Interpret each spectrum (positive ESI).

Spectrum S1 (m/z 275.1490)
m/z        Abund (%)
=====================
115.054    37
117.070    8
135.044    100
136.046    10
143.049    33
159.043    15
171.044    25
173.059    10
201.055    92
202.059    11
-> Unknown. Retention 5.9 min.

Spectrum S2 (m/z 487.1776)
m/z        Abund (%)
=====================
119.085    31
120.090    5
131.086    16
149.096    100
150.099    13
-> Small ions: 149.096 C10H13O+, 131.086 C10H11+, 119.085 C9H11+. Retention 3.0 min.

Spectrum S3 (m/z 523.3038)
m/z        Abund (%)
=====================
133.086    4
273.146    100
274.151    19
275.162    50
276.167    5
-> Ion formula probably C30H44NaO6+. Confidence 0.74. Retention 4.6 min.
Fragment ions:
m/z 275.162 C15H24NaO3+
m/z 273.146 C15H22NaO3+

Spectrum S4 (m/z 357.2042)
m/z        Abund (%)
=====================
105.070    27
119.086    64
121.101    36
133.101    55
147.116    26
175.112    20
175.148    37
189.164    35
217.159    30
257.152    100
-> Likely formula C20H30O4 ([M+Na]+, ion C20H30NaO4+). Confidence 0.90. Retention 7.0 min.
Possible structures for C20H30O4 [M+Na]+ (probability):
Crispanone, CC=C(C)C(=O)OC1C=C(C)CCC2(O)C(C(C)C)CC(=O)C12C: 0.18
Lapidine, CC=C(C)C(=O)OC1CC(C)=CC(=O)C2(C)CCC(O)(C(C)C)C12: 0.09
something else: 0.73
Fragment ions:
m/z 257.152 C15H22NaO2+
m/z 217.159 C15H21O+
m/z 189.164 C14H21+
m/z 175.148 C13H19+
m/z 175.112 C12H15O+
m/z 147.116 C11H15+
m/z 133.101 C10H13+
m/z 121.101 C9H13+
m/z 119.086 C9H11+
m/z 105.070 C8H9+

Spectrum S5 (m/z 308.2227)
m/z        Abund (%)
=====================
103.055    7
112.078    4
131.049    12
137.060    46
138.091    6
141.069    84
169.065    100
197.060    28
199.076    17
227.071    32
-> Small ions: 138.091 C8H12NO+, 137.060 C8H9O2+. Retention 6.5 min.

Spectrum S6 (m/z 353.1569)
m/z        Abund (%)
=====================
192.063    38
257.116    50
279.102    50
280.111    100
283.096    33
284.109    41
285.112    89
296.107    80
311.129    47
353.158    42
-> Ion formula probably C16H26NaO7+. This ion alone may not settle the call. Retention 3.4 min.

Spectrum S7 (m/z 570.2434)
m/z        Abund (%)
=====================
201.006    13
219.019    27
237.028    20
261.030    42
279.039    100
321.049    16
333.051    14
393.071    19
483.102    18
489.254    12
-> Not annotated. Retention 4.8 min.

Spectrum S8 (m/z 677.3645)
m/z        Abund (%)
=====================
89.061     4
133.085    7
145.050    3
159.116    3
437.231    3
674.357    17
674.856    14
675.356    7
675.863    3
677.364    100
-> Ion formula probably C36H49N6O7+. A better scan would help confirm this. Retention 4.4 min.

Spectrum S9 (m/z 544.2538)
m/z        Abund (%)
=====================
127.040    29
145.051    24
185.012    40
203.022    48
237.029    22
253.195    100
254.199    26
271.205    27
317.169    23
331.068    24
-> Small ions: 145.051 C7H5N4+. Retention 4.6 min.

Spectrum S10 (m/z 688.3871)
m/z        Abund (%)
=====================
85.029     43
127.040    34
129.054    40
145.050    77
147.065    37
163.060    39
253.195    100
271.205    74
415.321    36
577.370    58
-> Small ions: 147.065 C6H11O4+, 145.050 C6H9O4+, 85.029 C4H5O2+. Retention 4.5 min.

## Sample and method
Source given for the study: food metagenome
MS platform: maXis
Material: spice_mix_indian
Method: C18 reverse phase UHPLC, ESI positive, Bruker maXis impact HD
Extract: ethanol-water (19:1)
Setting: solid material, frozen
Food category: food_source_plant
Dataset: GFOP - Food - Beverage - Data set 1
MassIVE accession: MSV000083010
